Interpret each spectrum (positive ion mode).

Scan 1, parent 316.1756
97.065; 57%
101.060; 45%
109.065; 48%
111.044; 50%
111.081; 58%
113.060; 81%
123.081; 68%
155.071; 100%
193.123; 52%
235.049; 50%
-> Main product ions: 155.071 C8H11O3+, 123.081 C8H11O+, 113.060 C6H9O2+, 111.081 C7H11O+. Ion formula probably C15H26NO6+. RT = 10.6 min

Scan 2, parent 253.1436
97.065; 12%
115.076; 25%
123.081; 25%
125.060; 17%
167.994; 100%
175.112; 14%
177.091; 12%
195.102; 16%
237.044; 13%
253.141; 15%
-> Main product ions: 125.060 C7H9O2+, 123.081 C8H11O+, 115.076 C6H11O2+. Likely formula C14H20O4 ([M+H]+, ion C14H21O4+). RT = 10.6 min

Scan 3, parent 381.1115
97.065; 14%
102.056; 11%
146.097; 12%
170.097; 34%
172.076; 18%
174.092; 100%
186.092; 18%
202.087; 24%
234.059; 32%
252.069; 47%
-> Mass differences fit C5H7NO3 to 252.069. Assigned ions: 252.069 C12H14NO3S+, 234.059 C12H12NO2S+. Tentatively CN(C)c1cccc2c(S(=O)(=O)NC(CCC(=O)O)C(=O)O)cccc12 (C17H20N2O6S, [M+H]+). Likely class: Carboxylic acids and derivatives. RT = 10.6 min.
Candidates for C17H20N2O6S [M+H]+, with the chance of each: CN(C)c1cccc2c(S(=O)(=O)NC(CCC(=O)O)C(=O)O)cccc12, p=0.54; not listed, p=0.46

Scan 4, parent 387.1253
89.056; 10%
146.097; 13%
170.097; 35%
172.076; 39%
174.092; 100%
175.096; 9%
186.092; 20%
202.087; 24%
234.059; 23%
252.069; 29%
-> Fragments with one fitting formula: 146.097 C10H12N+. No formula scored well. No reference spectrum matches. RT = 10.6 min

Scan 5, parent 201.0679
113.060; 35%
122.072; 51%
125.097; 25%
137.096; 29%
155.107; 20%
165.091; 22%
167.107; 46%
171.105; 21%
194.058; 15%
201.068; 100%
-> Mass differences fit HCl to 165.091. Fragments with one fitting formula: 125.097 C8H13O+, 122.072 C6H8N3+, 113.060 C6H9O2+. No formula scored well. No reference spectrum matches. RT = 10.6 min

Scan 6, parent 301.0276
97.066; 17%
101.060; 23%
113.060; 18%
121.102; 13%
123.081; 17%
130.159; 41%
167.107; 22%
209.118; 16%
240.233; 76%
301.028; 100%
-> Fragments with one fitting formula: 97.066 C6H9O+. No formula scored well. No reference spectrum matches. RT = 10.6 min

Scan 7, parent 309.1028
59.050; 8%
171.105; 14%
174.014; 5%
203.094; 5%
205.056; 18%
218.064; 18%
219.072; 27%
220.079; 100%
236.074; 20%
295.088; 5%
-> Fragments with one fitting formula: 59.050 C3H7O+. Tentative formulas, best first: C13H17N4O3S+ (98% of fragment height). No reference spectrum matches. RT = 10.6 min

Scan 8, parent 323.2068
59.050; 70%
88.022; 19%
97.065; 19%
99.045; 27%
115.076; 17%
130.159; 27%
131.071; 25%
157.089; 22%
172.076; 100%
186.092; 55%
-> Ion formula probably C15H31O7+. This scan alone may not settle the call. Some main peaks are unassigned, so the spectrum may be mixed. RT = 10.6 min

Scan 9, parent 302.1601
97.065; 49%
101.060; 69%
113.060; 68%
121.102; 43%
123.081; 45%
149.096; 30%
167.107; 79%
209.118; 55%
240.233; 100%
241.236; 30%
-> Fragment formulas: 209.118 C12H17O3+, 167.107 C10H15O2+, 123.081 C8H11O+, 113.060 C6H9O2+, 101.060 C5H9O2+, 97.065 C6H9O+. Likely formula C14H20O6 ([M+NH4]+, ion C14H24NO6+). RT = 10.6 min

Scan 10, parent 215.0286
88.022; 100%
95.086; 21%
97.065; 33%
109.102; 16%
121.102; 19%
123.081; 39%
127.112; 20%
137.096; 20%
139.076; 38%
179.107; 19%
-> No formula scored well. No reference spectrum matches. RT = 10.6 min

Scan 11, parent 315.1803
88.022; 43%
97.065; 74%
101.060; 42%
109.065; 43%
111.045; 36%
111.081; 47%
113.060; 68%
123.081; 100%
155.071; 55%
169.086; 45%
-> Assigned ions: 169.086 C9H13O3+, 155.071 C8H11O3+, 123.081 C8H11O+, 113.060 C6H9O2+, 111.081 C7H11O+, 97.065 C6H9O+. Ion formula probably C16H27O6+. RT = 10.6 min

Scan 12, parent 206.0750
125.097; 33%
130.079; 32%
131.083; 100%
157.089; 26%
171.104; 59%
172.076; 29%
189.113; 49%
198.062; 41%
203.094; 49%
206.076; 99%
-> No formula scored well. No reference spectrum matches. RT = 10.6 min

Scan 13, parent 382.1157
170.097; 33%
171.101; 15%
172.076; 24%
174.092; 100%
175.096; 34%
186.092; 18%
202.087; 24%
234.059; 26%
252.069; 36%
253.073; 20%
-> Mass differences fit C5H7NO3 to 253.073. Likely formula C17H20N2O6S ([M+H]+, ion C17H21N2O6S+). What was isolated is the M+1 isotope of that ion. RT = 10.6 min

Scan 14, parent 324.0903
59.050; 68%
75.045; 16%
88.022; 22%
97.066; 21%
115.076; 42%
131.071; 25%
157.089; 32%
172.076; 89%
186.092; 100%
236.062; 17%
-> Assigned ions: 186.092 C12H12NO+, 172.076 C11H10NO+, 131.071 C6H11O3+, 115.076 C6H11O2+, 88.022 C3H6NS+, 59.050 C3H7O+. Ion formula probably C15H18NO5S+. RT = 10.6 min

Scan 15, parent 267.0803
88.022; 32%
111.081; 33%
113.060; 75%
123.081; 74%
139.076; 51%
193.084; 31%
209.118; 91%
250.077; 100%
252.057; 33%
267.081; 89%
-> Fragments with one fitting formula: 123.081 C8H11O+, 113.060 C6H9O2+, 111.081 C7H11O+. No formula scored well. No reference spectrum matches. RT = 10.6 min

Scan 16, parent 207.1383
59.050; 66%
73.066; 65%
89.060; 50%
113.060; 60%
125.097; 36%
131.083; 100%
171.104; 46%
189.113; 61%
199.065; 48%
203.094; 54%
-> Main product ions: 113.060 C6H9O2+, 73.066 C4H9O+, 59.050 C3H7O+. Ion formula C13H19O2+; adduct and structure open. RT = 10.6 min

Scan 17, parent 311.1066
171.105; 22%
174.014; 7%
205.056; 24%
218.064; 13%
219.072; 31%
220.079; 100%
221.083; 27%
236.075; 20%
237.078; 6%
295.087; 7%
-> Mass differences fit C2H5NO2 to 236.075. Tentative formulas, best first: C14H19N2O4S+ (68% of fragment height). If right, neutral C14H18N2O4S, [M+H]+. Assuming C14H19N2O4S+: peaks explained: 236.075 C12H14NO2S+, 220.079 C12H14NOS+. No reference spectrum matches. RT = 10.6 min

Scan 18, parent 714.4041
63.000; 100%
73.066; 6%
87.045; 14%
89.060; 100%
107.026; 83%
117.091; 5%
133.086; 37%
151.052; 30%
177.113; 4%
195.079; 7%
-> Fragment formulas: 133.086 C6H13O3+, 107.026 C4H8ClO+, 89.060 C4H9O2+, 63.000 C2H4Cl+. Tentatively OCCOCCOCCOCCOCCOCCOCCOCCOCCOCCOCCOCCOCCOCCOCCCl (C30H61ClO15, [M+NH4]+). Likely class: Organooxygen compounds. RT = 10.6 min.
Candidates for C30H61ClO15 [M+NH4]+, with the chance of each: OCCOCCOCCOCCOCCOCCOCCOCCOCCOCCOCCOCCOCCOCCOCCCl, p=0.70; not listed, p=0.30

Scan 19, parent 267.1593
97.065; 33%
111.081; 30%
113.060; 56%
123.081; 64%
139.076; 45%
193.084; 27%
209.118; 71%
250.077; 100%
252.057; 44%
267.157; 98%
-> Fragments with one fitting formula: 123.081 C8H11O+, 113.060 C6H9O2+, 111.081 C7H11O+, 97.065 C6H9O+. No formula scored well. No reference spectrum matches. RT = 10.7 min

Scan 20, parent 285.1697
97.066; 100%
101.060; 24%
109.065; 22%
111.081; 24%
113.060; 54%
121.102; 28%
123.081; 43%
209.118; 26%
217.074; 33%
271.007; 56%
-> Fragment formulas: 209.118 C12H17O3+, 123.081 C8H11O+, 121.102 C9H13+, 113.060 C6H9O2+, 101.060 C5H9O2+, 97.066 C6H9O+. Likely formula C15H24O5 ([M+H]+, ion C15H25O5+). RT = 10.7 min

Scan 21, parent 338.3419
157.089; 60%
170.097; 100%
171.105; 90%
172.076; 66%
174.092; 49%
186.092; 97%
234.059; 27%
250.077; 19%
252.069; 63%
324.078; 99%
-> No formula scored well. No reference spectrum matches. RT = 10.7 min

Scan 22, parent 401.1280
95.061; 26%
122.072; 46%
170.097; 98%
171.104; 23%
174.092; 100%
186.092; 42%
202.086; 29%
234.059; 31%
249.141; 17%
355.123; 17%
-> Mass differences fit CH2O2 to 355.123. Fragments with one fitting formula: 122.072 C6H8N3+, 95.061 C5H7N2+. No formula scored well. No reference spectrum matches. RT = 10.7 min

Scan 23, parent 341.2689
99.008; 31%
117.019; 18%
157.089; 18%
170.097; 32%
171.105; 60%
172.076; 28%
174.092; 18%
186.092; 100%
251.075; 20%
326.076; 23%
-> Fragments with one fitting formula: 99.008 C4H3O3+. No formula scored well. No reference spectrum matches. RT = 10.7 min

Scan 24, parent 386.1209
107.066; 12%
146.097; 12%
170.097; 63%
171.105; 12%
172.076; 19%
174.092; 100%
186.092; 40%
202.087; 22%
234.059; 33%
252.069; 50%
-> Fragments with one fitting formula: 146.097 C10H12N+. Tentative formulas, best first: C16H24N3O4S2+ (92% of fragment height). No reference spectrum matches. RT = 10.7 min

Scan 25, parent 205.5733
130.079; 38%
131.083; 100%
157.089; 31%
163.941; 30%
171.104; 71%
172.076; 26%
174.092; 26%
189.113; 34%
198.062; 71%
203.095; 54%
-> No formula scored well. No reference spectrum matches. RT = 10.7 min

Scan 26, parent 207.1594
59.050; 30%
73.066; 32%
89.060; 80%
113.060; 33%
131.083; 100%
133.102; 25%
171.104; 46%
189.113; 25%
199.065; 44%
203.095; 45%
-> Assigned ions: 113.060 C6H9O2+, 89.060 C4H9O2+, 73.066 C4H9O+, 59.050 C3H7O+. Ion formula probably C10H23O4+. RT = 10.7 min

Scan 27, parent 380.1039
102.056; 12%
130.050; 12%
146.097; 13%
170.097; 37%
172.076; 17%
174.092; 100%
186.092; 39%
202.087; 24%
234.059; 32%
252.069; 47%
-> Fragments with one fitting formula: 146.097 C10H12N+, 130.050 C5H8NO3+, 102.056 C4H8NO2+. No formula scored well. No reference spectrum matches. RT = 10.7 min

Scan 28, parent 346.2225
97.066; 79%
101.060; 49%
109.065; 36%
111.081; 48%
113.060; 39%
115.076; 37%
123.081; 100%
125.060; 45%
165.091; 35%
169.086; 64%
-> Fragments: 169.086 C9H13O3+, 125.060 C7H9O2+, 123.081 C8H11O+, 111.081 C7H11O+, 101.060 C5H9O2+, 97.066 C6H9O+. Likely formula C17H28O6 ([M+NH4]+, ion C17H32NO6+). RT = 10.7 min

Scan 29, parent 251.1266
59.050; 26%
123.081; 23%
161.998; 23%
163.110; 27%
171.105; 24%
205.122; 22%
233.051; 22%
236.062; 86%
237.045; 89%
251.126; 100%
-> Mass differences fit CH2O2 to 205.122. Ion formula probably C12H20NaO4+. This ion alone may not settle the call. RT = 10.7 min

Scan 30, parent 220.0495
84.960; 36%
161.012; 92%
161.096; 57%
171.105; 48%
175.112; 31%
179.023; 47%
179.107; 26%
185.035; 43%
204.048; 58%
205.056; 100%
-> No formula scored well. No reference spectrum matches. RT = 10.7 min

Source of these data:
Source given for the study: environmental samples
Material: fracking fluid
Method: amino acid targeted analysis
Project: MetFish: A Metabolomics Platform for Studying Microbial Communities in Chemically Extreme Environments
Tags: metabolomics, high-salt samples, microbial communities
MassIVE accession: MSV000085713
